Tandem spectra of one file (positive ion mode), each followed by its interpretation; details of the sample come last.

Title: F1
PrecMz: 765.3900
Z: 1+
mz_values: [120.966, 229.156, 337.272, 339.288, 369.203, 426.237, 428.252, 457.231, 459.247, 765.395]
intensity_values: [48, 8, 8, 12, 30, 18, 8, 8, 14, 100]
assignment: [null, "C14H19N3+•", "C21H37O3+", "C21H39O3+", "C19H25N6O2+", "C24H32N3O4+", null, null, null, "C38H53N8O9+ (precursor)"]
Annotation: Best ion formula, uncertain: C38H53N8O9+. This spectrum alone may not be enough to confirm it. (p = 0.63). tR 7.9 min.

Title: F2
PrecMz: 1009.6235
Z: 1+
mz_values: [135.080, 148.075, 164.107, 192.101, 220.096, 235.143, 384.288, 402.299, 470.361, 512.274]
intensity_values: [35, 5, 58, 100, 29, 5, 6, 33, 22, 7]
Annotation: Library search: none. No confident formula. Fragments with one fitting formula: 164.107 C10H14NO+, 135.080 C9H11O+. tR 8.0 min.

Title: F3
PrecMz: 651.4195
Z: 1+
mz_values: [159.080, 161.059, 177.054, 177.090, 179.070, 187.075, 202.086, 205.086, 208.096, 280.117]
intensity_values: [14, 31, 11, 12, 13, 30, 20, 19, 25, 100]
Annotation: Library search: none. Formula candidates: C35H59N2O9+ 0.47. tR 8.0 min.

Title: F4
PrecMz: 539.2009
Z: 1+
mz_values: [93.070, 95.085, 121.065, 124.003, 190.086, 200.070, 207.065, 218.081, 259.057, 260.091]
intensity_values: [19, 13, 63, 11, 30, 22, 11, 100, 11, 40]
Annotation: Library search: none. Formula candidates: C28H31N2O9+ 0.48. Fragments with one fitting formula: 121.065 C8H9O+, 95.085 C7H11+, 93.070 C7H9+. tR 8.0 min.

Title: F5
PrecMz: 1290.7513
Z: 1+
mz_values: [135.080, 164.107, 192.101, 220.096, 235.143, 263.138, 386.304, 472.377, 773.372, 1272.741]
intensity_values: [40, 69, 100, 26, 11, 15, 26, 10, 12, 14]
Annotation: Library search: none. No confident formula. Precursor loses H2O to 1272.741. Fragments with one fitting formula: 164.107 C10H14NO+, 135.080 C9H11O+. tR 8.0 min.

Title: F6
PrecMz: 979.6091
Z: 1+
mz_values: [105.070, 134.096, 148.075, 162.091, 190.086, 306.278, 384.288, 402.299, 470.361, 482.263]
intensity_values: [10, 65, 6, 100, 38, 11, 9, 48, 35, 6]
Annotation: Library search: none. No confident formula. Fragments with one fitting formula: 134.096 C9H12N+, 105.070 C8H9+. tR 8.1 min.

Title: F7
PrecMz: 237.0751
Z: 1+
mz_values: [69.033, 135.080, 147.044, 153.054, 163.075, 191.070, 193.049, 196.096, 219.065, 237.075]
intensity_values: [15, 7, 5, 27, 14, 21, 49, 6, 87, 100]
assignment: ["C4H5O+", "C9H11O+", "C9H7O2+ (loss of C3H6O3)", "C8H9O3+ (loss of C4H4O2)", "C10H11O2+ (loss of C2H2O3)", "C11H11O3+ (loss of CH2O2)", "C10H9O4+ (loss of C2H4O)", null, "C12H11O4+ (loss of H2O)", "C12H13O5+ (precursor)"]
Annotation: [M+H]+ of C12H12O5; a weak lead is Radicinin, CC=Cc1cc2c(c(=O)o1)C(=O)C(O)C(C)O2 or something close to it. (p = 0.51). tR 8.1 min.
Candidates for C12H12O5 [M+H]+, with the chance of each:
- Radicinin, CC=Cc1cc2c(c(=O)o1)C(=O)C(O)C(C)O2: 34%
- CC=Cc1cc2c(c(=O)o1)C(=O)C(O)(CC)O2: 12%
- not listed: 54%

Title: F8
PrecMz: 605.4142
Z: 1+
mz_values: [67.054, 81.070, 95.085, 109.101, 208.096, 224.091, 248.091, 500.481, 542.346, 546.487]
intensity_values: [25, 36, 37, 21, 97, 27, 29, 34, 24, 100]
assignment: ["C5H7+", "C6H9+", "C7H11+", "C8H13+", "C11H14NO3+", "C11H14NO4+", "C13H14NO4+", null, "C32H48NO6+ (loss of C2H9NO)", null]
Annotation: Best ion formula, uncertain: C34H57N2O7+. (p = 0.56). tR 8.2 min.

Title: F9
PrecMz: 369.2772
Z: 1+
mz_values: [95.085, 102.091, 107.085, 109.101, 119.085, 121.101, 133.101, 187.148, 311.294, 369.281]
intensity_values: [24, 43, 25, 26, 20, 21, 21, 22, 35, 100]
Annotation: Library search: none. No confident formula. Fragments with one fitting formula: 133.101 C10H13+, 121.101 C9H13+, 119.085 C9H11+, 109.101 C8H13+, 107.085 C8H11+, 102.091 C5H12NO+, 95.085 C7H11+. tR 8.2 min.

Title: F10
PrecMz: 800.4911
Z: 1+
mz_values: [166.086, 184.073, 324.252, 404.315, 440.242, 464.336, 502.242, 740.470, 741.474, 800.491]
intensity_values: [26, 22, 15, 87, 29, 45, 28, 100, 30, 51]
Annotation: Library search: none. No confident formula. Precursor loses C2H4O2 to 740.470. tR 8.2 min.

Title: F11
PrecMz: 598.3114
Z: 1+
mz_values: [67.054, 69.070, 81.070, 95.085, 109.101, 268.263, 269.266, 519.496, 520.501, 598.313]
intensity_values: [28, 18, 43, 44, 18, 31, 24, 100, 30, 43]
assignment: ["C5H7+", "C5H9+", "C6H9+", "C7H11+", "C8H13+", "C17H34NO+", null, null, null, "C32H49KNO7+ (precursor)"]
Annotation: Best ion formula, uncertain: C32H49KNO7+. This ion alone may not settle the call. (p = 0.59). tR 8.2 min.

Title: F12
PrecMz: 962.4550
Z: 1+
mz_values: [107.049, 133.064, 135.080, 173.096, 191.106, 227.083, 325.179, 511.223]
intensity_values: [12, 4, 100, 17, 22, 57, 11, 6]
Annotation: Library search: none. No confident formula. Fragments with one fitting formula: 135.080 C9H11O+, 107.049 C7H7O+. tR 8.3 min.

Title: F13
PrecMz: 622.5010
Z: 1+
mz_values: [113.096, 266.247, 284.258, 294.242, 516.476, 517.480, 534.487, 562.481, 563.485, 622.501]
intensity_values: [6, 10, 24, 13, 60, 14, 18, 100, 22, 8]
assignment: ["C7H13O+", "C17H32NO+", "C17H34NO2+", "C18H32NO2+", "C34H62NO2+", null, "C34H64NO3+ (loss of C3H4O3)", "C35H64NO4+ (loss of C2H4O2)", null, "C37H68NO6+ (precursor)"]
Annotation: Best ion formula, uncertain: C37H68NO6+. This ion alone may not settle the call. (p = 0.51). tR 8.3 min.

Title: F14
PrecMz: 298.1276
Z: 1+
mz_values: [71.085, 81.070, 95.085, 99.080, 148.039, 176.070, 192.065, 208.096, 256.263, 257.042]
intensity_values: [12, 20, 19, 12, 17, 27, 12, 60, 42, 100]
assignment: ["C5H11+", "C6H9+", "C7H11+", "C6H11O+", "C8H6NO2+", "C10H10NO2+", "C10H10NO3+", "C11H14NO3+ (loss of C3H6O3)", null, null]
Annotation: Best ion formula, uncertain: C14H20NO6+. (p = 0.81). tR 8.4 min.

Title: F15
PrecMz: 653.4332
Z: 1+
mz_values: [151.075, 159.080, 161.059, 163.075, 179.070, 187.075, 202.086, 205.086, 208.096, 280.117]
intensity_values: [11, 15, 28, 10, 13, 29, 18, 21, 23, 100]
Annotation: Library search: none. No confident formula. tR 8.4 min.

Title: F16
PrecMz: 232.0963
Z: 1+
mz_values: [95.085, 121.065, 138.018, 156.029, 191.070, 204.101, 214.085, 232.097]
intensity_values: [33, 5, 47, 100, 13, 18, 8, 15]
assignment: ["C7H11+", "C8H9O+", "C6H4NO3+ (loss of C7H10)", null, "C11H11O3+ (loss of C2H3N)", "C12H14NO2+ (loss of CO)", "C13H12NO2+ (loss of H2O)", "C13H14NO3+ (precursor)"]
Annotation: Best ion formula, uncertain: C13H14NO3+. (p = 0.63). tR 8.4 min.
Candidates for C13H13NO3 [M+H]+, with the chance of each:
- C=C1NC(=O)C(C(=O)C=CC=CC=CC)=C1O (in silico): 13%
- not listed: 87%

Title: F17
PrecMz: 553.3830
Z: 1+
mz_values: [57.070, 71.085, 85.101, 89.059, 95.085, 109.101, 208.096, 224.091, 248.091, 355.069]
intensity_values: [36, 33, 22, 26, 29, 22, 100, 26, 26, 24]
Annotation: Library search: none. No confident formula. Fragments with one fitting formula: 109.101 C8H13+, 95.085 C7H11+, 89.059 C4H9O2+, 85.101 C6H13+, 71.085 C5H11+, 57.070 C4H9+. Often a marker: 89.059 (polyethylene glycol unit); isomers are possible. tR 8.5 min.

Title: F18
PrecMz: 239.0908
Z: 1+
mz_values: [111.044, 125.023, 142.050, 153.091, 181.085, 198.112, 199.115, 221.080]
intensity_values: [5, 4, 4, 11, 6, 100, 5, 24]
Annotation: Ion C12H15O5+, likely [M+H]+ of C12H14O5; structure open. Much of the strong signal is not assigned to this ion. tR 8.5 min.

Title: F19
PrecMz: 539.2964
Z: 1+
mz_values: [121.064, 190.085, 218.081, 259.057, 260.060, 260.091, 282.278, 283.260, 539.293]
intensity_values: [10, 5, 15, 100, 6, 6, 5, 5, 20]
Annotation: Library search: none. No confident formula. Fragments with one fitting formula: 121.064 C8H9O+. tR 8.5 min.

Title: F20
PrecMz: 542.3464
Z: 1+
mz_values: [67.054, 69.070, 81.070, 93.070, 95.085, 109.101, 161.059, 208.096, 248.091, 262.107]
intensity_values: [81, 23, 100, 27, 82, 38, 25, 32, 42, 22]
assignment: ["C5H7+", "C5H9+", "C6H9+", "C7H9+", "C7H11+", "C8H13+", "C10H9O2+", "C11H14NO3+", "C13H14NO4+", "C14H16NO4+"]
Annotation: Best ion formula, uncertain: C32H48NO6+. (p = 0.77). tR 8.5 min.

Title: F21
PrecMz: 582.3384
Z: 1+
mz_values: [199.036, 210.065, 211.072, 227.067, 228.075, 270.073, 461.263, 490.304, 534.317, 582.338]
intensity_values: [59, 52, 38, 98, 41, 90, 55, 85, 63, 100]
assignment: ["C10H8NaO3+", "C12H11NaO2+•", "C12H12NaO2+", "C12H12NaO3+", "C12H13NaO3+•", "C13H13NNaO4+", null, "C30H43NaO4+•", "C31H45NNaO5+ (loss of CH4O2)", "C32H49NNaO7+ (precursor)"]
Annotation: Best ion formula, uncertain: C32H49NNaO7+. This ion alone may not settle the call. (p = 0.83). tR 8.5 min.

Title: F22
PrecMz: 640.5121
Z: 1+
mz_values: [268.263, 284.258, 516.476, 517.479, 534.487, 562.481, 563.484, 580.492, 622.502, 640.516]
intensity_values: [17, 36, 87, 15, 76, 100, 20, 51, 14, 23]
assignment: ["C17H34NO+", "C17H34NO2+", "C34H62NO2+", null, "C34H64NO3+", "C35H64NO4+ (loss of C2H6O3)", null, "C35H66NO5+ (loss of C2H4O2)", "C37H68NO6+ (loss of H2O)", "C37H70NO7+ (precursor)"]
Annotation: Ion C37H70NO7+, likely [M+H]+ of C37H69NO7; structure open. (p = 0.76). tR 8.5 min.

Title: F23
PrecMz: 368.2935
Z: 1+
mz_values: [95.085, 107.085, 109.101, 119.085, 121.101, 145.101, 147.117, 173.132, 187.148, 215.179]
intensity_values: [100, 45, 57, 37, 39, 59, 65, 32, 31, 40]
assignment: ["C7H11+", "C8H11+", "C8H13+", "C9H11+", "C9H13+", "C11H13+", "C11H15+", "C13H17+", "C14H19+", "C16H23+"]
Annotation: Best ion formula, uncertain: C25H38NO+. (p = 0.79). tR 8.6 min.

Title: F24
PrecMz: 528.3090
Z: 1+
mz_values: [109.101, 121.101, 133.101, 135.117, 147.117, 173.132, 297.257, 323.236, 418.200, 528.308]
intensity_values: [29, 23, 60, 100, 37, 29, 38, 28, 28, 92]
assignment: ["C8H13+", "C9H13+", "C10H13+", "C10H15+", "C11H15+", "C13H17+", "C22H33+", "C23H31O+", "C26H28NO4+", "C34H42NO4+ (precursor)"]
Annotation: Ion C34H42NO4+, likely [M+H]+ of C34H41NO4; structure open. (p = 0.84). tR 8.6 min.
Candidates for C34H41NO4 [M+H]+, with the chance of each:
- Phomapyrrolidone B, CC1=CC2(C)C(=C(C)C3C4CC(C)CC(C)C4C4Oc5ccc(cc5)CC5C(O)=NC(=O)C5C(=O)C2C43)C1C: 9%
- CC1=CC2(C)C(=C(C)C3C4CC(C)CC(C)C4C4Oc5ccc(cc5)CC5(O)C=C(C(=O)C2C43)C(O)=N5)C1C: 8%
- C=CC(C)=CC1(C)C=C(C)C2C3CC(C)CC(C)C3C3Oc4ccc(cc4)CC4C(=O)NC(=O)C4C(=O)C1C32: 4%
- not listed: 79%

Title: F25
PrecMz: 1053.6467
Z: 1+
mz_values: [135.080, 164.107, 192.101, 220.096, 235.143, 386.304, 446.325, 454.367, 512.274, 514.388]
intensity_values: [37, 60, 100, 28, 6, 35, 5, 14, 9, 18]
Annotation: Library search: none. No confident formula. Fragments with one fitting formula: 164.107 C10H14NO+, 135.080 C9H11O+. tR 8.6 min.

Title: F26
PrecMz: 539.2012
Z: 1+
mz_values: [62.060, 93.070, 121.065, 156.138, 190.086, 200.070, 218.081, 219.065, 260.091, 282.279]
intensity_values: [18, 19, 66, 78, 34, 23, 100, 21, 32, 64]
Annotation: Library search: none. Formula candidates: C28H31N2O9+ 0.31. Fragments with one fitting formula: 156.138 C9H18NO+, 121.065 C8H9O+, 93.070 C7H9+, 62.060 C2H8NO+. tR 8.9 min.

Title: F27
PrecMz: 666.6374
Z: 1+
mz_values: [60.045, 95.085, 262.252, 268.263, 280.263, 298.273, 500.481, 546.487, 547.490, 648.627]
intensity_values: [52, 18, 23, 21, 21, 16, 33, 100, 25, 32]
assignment: ["C2H6NO+", "C7H11+", "C18H32N+", "C17H34NO+", "C18H34NO+", "C18H36NO2+", null, null, null, "C42H82NO3+ (loss of H2O)"]
Annotation: The ion is C42H84NO4+. (p = 1.00). tR 9.0 min.

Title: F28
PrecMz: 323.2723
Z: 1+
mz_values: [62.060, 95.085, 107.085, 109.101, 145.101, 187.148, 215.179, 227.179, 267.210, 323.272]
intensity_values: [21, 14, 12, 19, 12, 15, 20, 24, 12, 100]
assignment: [null, "C7H11+", "C8H11+", "C8H13+", "C11H13+", "C14H19+", "C16H23+", "C17H23+ (loss of C7H12)", "C20H27+ (loss of C4H8)", "C24H35+ (precursor)"]
Annotation: The ion is C24H35+. A better scan would help confirm this. (p = 0.91). tR 9.1 min.

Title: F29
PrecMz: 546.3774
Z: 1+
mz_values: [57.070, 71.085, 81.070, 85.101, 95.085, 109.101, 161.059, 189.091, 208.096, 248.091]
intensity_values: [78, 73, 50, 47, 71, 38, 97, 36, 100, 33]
assignment: ["C4H9+", "C5H11+", "C6H9+", "C6H13+", "C7H11+", "C8H13+", "C10H9O2+", "C12H13O2+", "C11H14NO3+", "C13H14NO4+"]
Annotation: Best ion formula, uncertain: C32H52NO6+. This ion alone may not settle the call. (p = 0.74). tR 9.1 min.

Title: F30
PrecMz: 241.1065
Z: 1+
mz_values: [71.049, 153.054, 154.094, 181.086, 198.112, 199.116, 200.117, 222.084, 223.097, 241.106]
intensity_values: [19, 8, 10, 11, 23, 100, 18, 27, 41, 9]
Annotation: Best ion formula, uncertain: C12H17O5+. This ion alone may not settle the call. Much of the strong signal is not assigned to this ion. tR 9.1 min.

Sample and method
Species: Alternaria
Acquired on: Q Exactive
Preparation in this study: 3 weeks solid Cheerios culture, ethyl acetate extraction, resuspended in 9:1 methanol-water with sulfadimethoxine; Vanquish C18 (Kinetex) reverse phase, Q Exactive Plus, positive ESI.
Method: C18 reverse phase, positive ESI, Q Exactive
Material: fungal culture extract
Time: 3 weeks
Extract: ethyl acetate
Study: Chemical and Genetic Fungal Diversity
Keywords: LCMS, ALTERNARIA
Accession: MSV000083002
